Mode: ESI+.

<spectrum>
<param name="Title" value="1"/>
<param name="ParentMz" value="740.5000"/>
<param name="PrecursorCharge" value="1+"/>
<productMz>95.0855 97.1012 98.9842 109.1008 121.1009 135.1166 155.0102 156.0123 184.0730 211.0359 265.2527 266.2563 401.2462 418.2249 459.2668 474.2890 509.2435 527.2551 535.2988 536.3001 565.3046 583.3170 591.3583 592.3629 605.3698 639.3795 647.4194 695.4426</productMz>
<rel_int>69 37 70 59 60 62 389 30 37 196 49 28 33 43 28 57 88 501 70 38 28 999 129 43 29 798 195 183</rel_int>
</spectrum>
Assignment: Mass differences fit C2H7N to 695.4426. By mass alone: 135.1166 C10H15+, 121.1009 C9H13+, 109.1008 C8H13+, 95.0855 C7H11+. No formula scored well. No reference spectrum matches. Eluted at 3002 s.

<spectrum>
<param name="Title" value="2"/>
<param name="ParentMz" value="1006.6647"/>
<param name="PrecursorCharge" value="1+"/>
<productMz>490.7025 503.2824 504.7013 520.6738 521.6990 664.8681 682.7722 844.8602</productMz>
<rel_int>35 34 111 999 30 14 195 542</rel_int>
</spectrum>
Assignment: The ion is C52H96NO17+. A better scan would help confirm this. Some main peaks are unassigned, so the spectrum may be mixed. Eluted at 3017 s.

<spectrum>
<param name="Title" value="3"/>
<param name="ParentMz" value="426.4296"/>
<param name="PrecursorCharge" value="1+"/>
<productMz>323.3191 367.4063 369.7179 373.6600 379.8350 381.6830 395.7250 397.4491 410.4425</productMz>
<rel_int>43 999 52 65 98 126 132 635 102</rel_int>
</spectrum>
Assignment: The ion is C27H56NO2+. A better scan would help confirm this. Some main peaks are unassigned, so the spectrum may be mixed. Eluted at 3011 s.

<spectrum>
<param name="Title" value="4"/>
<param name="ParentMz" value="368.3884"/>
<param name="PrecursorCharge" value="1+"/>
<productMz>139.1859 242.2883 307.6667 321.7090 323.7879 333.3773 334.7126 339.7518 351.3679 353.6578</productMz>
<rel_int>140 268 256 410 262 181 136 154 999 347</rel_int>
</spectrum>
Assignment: Tentative composition C24H50NO+. Some main peaks are unassigned, so the spectrum may be mixed. Eluted at 3019 s.

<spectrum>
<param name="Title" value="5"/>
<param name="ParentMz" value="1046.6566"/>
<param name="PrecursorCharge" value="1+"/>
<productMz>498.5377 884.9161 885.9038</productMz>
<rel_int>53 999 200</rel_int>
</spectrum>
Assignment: Tentative composition C52H97NNaO18+. A better scan would help confirm this. Eluted at 3023 s.

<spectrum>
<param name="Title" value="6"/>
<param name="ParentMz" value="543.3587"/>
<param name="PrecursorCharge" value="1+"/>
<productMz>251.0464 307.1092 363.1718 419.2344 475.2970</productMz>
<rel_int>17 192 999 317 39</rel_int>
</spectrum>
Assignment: Ranked ion formulas (unconfirmed): C33H52O4P+, score 0.29. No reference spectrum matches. Eluted at 2996 s.

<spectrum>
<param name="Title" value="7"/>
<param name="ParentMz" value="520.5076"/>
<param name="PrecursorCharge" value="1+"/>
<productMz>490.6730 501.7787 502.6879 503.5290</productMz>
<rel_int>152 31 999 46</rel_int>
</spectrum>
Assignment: Tentative composition C34H66NO2+. Some main peaks are unassigned, so the spectrum may be mixed. Eluted at 3021 s.

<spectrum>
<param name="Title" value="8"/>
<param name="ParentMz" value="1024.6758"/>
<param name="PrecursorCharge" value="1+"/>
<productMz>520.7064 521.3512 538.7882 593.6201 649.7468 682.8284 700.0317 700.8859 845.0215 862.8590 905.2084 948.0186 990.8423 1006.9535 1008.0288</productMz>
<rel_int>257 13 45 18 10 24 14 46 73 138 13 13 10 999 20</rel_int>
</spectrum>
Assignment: Tentative composition C52H98NO18+. Another ion of the same compound would help confirm this. Some main peaks are unassigned, so the spectrum may be mixed. Eluted at 3013 s.

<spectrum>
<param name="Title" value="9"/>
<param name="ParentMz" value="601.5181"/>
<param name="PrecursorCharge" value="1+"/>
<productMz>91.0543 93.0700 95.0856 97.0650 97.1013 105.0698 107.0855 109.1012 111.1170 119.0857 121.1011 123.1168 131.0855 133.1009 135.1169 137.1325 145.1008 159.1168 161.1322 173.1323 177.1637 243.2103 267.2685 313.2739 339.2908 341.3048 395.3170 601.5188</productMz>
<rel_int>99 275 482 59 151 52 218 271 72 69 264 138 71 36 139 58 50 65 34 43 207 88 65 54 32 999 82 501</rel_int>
<label>"C7H7+" "C7H9+" "C7H11+" "C6H9O+" "C7H13+" "C8H9+" "C8H11+" "C8H13+" "C8H15+" "C9H11+" "C9H13+" "C9H15+" "C10H11+" "" "C10H15+" "C10H17+" "C11H13+" "C12H15+" "" "C13H17+" "C13H21+" "C18H27+" "C18H35O+" "C19H37O3+" "" "C21H41O3+" "C24H43O4+" "C39H69O4+ (precursor)"</label>
</spectrum>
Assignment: Tentative composition C39H69O4+. Eluted at 3019 s.

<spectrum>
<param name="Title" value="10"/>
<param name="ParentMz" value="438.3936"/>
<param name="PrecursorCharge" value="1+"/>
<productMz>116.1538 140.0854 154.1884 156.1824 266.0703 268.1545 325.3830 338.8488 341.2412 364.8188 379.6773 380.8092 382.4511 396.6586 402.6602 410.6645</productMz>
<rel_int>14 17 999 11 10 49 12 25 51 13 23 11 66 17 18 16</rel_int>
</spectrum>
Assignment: The ion is C27H52NO3+. A better scan would help confirm this. Some main peaks are unassigned, so the spectrum may be mixed. Eluted at 3020 s.

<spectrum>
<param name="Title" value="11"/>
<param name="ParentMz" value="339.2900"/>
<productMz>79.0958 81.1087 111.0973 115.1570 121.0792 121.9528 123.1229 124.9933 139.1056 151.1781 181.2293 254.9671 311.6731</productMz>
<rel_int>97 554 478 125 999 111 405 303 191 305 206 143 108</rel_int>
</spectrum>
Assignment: The ion is C21H39O3+. A better scan would help confirm this. Some main peaks are unassigned, so the spectrum may be mixed. Eluted at 3007 s.

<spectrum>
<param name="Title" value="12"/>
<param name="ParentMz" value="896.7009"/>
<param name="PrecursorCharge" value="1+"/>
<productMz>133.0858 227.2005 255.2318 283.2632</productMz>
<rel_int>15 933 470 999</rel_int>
<label>"" "C14H27O2+" "C16H31O2+" "C18H35O2+"</label>
</spectrum>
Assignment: Tentatively CCCCCCCCCCCCCCCC(=O)OCCOCCOCCOCCOCCOCCOCCOCCOCCOCCOC(=O)CCCCCCCCCCC or a related isomer (C48H94O13, [M+NH4]+). Likely class: Glycerolipids. Estimated probability 0.59. Eluted at 3025 s.
Chance of each structure for C48H94O13 [M+NH4]+: CCCCCCCCCCCCCCCC(=O)OCCOCCOCCOCCOCCOCCOCCOCCOCCOCCOC(=O)CCCCCCCCCCC, p=0.59; something else, p=0.41

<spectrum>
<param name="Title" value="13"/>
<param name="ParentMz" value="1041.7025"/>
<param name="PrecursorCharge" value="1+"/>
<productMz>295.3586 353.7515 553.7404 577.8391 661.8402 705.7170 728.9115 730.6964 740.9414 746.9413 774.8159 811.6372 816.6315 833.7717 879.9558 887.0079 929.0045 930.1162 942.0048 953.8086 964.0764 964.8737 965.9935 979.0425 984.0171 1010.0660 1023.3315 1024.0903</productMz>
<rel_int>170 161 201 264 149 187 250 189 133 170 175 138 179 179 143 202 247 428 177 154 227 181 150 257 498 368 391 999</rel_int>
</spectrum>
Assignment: Tentative composition C52H101N2O18+. Another ion of the same compound would help confirm this. Some main peaks are unassigned, so the spectrum may be mixed. Eluted at 3021 s.

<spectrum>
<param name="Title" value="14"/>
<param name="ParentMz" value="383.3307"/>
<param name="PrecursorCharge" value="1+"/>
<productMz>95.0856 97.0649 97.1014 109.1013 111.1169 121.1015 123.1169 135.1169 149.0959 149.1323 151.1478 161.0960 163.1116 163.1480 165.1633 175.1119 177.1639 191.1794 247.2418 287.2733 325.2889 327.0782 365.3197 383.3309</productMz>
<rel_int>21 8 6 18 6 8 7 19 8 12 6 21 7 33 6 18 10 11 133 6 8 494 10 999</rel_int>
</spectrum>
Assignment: Tentative composition C27H43O+. The call may need more than this one scan. Eluted at 3007 s.

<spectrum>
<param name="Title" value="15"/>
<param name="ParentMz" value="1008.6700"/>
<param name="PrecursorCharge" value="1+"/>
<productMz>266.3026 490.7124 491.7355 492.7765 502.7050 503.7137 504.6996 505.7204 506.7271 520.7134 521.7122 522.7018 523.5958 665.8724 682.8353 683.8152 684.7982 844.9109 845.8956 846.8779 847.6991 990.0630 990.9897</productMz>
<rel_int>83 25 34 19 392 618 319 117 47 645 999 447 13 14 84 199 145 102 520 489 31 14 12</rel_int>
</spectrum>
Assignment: Tentative composition C52H96NO17+. The selected precursor is its M+2 isotope peak. Eluted at 3027 s.

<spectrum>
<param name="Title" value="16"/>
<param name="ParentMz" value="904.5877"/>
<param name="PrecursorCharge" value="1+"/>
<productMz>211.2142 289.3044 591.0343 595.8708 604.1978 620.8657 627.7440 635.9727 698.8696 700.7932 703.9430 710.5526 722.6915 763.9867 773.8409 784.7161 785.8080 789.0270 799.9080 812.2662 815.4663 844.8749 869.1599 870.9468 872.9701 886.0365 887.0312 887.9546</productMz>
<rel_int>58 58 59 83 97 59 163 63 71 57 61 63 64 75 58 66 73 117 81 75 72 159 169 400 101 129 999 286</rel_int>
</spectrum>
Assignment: Tentative composition C47H87NO13P+. Another ion of the same compound would help confirm this. Some main peaks are unassigned, so the spectrum may be mixed. Eluted at 3025 s.

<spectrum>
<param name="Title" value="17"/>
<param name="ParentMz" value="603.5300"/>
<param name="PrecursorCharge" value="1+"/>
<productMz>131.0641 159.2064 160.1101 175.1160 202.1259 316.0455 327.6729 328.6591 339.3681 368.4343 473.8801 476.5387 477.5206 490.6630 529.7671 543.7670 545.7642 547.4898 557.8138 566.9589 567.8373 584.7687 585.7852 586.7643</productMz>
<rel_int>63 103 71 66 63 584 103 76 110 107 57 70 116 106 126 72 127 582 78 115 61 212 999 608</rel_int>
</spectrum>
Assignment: Likely inorganic or metal-containing ion. Estimated probability 0.65. Eluted at 3001 s.

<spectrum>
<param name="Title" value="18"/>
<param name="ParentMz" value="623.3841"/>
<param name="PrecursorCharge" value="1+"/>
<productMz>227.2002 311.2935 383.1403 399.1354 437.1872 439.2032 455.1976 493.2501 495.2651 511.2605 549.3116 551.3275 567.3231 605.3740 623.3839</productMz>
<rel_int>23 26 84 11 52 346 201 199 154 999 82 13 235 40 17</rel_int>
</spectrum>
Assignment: Mass differences fit C4H8 to 567.3231. Ranked ion formulas (unconfirmed): C38H56O5P+, score 0.35; C28H55N4O11+, score 0.08. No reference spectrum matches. Eluted at 3003 s.

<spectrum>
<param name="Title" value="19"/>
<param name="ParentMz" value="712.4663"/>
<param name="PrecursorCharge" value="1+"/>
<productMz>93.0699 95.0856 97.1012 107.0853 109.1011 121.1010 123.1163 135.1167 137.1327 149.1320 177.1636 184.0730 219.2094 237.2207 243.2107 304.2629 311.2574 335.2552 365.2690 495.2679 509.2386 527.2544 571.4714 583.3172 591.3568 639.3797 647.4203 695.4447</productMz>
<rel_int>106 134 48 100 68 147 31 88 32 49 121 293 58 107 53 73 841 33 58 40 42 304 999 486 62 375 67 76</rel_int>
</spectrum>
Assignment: By mass alone: 135.1167 C10H15+, 121.1010 C9H13+, 109.1011 C8H13+, 107.0853 C8H11+, 95.0856 C7H11+, 93.0699 C7H9+. No formula scored well. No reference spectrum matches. Eluted at 2998 s.

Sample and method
Source: Homo sapiens
MS platform: LTQ Orbitrap Velos
Preparation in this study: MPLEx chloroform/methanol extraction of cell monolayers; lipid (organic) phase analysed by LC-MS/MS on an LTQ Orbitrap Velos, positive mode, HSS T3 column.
Time: 24 h
Treatment: icMERS-CoV infection
Method: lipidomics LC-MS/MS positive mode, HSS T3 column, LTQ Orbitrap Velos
Material: primary human airway epithelial cells
Dataset: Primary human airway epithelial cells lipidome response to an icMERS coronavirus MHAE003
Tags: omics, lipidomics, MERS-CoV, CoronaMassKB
